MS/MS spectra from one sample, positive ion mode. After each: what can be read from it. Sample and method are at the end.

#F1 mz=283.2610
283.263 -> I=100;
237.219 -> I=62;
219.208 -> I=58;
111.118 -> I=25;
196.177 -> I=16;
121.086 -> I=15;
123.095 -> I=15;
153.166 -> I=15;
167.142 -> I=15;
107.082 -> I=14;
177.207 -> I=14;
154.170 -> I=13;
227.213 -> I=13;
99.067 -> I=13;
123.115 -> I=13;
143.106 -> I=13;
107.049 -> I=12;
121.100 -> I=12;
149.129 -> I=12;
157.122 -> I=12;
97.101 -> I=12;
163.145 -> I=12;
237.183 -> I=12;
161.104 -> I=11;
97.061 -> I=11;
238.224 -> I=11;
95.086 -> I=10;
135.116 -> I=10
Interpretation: Probably FA 16:1 ethyl ester, C18H34O2, as [M+H]+. tR 8.4 min.

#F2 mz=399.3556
296.295 -> I=100 C19H38NO+;
309.278 -> I=42 C20H37O2+ loss of C3H10N2O;
399.358 -> I=25 C23H47N2O3+ precursor;
319.283 -> I=24;
297.298 -> I=20;
151.092 -> I=14;
298.294 -> I=11;
282.138 -> I=10;
119.092 -> I=10;
310.281 -> I=9;
142.999 -> I=8;
338.252 -> I=8;
397.283 -> I=8;
321.294 -> I=8;
93.069 -> I=7 C7H9+;
81.070 -> I=7 C6H9+;
271.086 -> I=7;
133.080 -> I=7;
197.004 -> I=7;
259.141 -> I=7;
283.166 -> I=7;
320.287 -> I=7;
322.339 -> I=7;
187.029 -> I=7;
233.213 -> I=6 C13H29O3+;
300.177 -> I=6;
358.674 -> I=6;
205.019 -> I=6
Interpretation: Best ion formula, uncertain: C23H47N2O3+. tR 6.5 min.
Candidates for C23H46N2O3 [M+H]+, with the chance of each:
  pendecamaine, CCCCCCCCCCCCCCCC(=O)NCCC[N+](C)(C)CC(=O)[O-], p=0.47
  other, p=0.53

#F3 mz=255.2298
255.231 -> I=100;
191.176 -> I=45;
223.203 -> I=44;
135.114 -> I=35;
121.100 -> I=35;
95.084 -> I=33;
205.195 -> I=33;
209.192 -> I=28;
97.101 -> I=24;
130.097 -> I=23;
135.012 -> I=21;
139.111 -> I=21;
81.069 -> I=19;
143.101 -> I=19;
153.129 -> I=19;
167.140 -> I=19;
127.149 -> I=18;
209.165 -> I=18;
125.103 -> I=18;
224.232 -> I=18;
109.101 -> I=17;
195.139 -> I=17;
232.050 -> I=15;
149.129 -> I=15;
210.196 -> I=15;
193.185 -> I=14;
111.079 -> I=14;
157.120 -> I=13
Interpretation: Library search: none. No confident formula. Mass differences fit CH4O to 223.203. Low-mass fragments fit 97.101 C7H13+. tR 7.8 min.

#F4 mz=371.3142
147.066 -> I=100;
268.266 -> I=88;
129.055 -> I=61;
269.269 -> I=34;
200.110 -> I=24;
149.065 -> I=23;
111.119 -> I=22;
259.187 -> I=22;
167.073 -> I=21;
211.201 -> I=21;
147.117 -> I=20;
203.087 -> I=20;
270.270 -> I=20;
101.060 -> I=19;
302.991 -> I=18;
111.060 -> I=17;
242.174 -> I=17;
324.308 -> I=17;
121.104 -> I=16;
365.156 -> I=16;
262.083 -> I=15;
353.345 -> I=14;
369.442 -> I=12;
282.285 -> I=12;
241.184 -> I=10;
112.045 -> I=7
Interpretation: Best ion formula, uncertain: C22H43O4+. Much of the strong signal is not assigned to this ion. tR 8.4 min.

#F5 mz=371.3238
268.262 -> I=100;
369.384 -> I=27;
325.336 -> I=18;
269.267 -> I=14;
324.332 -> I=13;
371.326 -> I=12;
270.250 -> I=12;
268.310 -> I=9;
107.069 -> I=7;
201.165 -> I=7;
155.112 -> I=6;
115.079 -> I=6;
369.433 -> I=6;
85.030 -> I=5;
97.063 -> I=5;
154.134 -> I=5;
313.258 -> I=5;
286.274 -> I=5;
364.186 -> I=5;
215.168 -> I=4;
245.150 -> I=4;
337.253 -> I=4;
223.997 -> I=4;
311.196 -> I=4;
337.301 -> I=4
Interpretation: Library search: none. Tentative formulas, best first: C21H43N2O3+ 0.14. Low-mass fragments fit 107.069 C4H11O3+, 85.030 C4H5O2+. tR 6.5 min.

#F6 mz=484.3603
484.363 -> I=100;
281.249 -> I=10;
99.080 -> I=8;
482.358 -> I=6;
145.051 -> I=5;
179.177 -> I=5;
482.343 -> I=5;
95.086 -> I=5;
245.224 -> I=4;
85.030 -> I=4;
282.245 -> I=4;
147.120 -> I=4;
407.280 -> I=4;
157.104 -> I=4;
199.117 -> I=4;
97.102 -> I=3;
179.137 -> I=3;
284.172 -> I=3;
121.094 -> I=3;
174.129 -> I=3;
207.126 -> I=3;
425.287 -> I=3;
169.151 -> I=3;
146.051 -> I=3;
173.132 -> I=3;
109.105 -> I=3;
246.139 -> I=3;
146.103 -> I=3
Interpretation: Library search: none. No confident formula. Mass differences fit C3H9N to 425.287. Low-mass fragments fit 97.102 C7H13+. tR 5.1 min.

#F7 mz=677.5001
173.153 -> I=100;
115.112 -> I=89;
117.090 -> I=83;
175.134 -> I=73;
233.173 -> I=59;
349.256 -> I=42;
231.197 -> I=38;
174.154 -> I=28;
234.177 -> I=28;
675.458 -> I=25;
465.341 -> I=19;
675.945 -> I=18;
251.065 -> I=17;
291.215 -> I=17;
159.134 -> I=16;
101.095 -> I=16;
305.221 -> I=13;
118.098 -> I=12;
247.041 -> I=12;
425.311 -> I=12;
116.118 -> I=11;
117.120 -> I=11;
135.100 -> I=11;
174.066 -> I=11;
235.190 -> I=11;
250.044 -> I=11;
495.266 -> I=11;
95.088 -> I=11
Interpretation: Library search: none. No confident formula. Low-mass fragments fit 135.100 C6H15O3+, 118.098 C4H12N3O+. tR 9.1 min.

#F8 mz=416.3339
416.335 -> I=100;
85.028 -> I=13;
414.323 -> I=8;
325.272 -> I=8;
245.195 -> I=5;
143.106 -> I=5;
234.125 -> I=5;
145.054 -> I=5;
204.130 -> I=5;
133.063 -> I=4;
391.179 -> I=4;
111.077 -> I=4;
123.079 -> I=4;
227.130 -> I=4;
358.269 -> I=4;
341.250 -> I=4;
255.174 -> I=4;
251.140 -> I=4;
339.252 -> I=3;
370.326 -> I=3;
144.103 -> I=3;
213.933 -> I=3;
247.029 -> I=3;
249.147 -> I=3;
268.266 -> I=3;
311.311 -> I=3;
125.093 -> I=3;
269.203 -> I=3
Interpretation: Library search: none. Tentative formulas, best first: C23H46NO5+ 0.32. Mass differences fit CH2O2 to 370.326, C3H9NO2 to 325.272. tR 5.6 min.

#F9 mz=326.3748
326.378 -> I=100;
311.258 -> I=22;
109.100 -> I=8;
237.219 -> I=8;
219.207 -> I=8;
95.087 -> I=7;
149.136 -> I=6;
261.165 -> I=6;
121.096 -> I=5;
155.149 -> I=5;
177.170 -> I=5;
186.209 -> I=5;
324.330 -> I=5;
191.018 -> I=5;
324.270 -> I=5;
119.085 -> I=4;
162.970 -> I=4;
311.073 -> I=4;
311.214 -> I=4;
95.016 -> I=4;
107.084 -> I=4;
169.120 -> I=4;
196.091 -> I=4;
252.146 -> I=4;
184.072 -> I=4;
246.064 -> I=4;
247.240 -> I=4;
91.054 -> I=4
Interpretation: Best ion formula, uncertain: C22H48N+. A better scan would help confirm this. tR 6.6 min.

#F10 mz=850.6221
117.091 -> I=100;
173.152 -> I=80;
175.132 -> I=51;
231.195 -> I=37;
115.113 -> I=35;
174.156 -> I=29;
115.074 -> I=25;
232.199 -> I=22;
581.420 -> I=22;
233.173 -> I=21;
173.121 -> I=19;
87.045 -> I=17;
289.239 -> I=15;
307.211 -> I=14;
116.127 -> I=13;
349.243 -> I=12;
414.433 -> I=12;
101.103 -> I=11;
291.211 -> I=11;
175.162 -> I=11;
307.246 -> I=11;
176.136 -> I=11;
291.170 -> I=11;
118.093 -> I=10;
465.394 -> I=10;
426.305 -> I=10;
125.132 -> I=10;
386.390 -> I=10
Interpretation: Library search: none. No confident formula. Low-mass fragments fit 125.132 C9H17+, 87.045 C4H7O2+. tR 9.1 min.

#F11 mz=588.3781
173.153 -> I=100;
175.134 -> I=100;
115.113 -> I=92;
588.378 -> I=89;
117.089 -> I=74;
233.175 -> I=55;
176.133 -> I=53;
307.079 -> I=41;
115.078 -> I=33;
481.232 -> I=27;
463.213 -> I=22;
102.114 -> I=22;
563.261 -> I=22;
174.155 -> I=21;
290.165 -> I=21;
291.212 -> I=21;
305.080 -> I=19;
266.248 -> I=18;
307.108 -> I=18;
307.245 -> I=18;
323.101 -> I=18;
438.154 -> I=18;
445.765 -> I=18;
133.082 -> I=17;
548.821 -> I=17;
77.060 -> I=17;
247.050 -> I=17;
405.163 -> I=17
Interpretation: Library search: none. No confident formula. Low-mass fragments fit 77.060 C3H9O2+. tR 8.6 min.

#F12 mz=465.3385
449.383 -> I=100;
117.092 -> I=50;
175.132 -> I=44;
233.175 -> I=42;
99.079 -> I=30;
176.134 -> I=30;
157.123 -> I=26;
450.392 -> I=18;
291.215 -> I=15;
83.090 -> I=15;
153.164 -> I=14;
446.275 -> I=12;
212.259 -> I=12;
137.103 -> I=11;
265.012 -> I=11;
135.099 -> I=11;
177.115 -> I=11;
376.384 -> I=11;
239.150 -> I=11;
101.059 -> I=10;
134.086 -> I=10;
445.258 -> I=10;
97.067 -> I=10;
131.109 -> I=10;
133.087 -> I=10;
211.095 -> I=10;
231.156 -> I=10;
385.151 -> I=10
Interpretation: Best ion formula, uncertain: C24H49O8+. A better scan would help confirm this. Much of the strong signal is not assigned to this ion. tR 7.5 min.

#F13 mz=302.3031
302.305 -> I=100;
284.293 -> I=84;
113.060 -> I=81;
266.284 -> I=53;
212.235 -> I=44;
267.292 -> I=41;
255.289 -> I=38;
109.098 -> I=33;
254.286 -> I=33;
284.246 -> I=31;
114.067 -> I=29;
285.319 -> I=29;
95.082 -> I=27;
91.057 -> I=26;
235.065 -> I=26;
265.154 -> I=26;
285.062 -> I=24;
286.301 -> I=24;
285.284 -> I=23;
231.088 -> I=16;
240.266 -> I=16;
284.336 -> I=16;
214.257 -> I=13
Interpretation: C18H40NO2+; most likely C18H39NO2 as [M+H]+. No structure assigned. tR 5.6 min.

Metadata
Organism: Homo sapiens
Mass spectrometer: maXis
Run details: material: skin swab, armpit; time: Week 3; clinical group: healthy; method: reverse phase C18, positive ESI, Maxis Impact II
Dataset: Lululemon clothes study
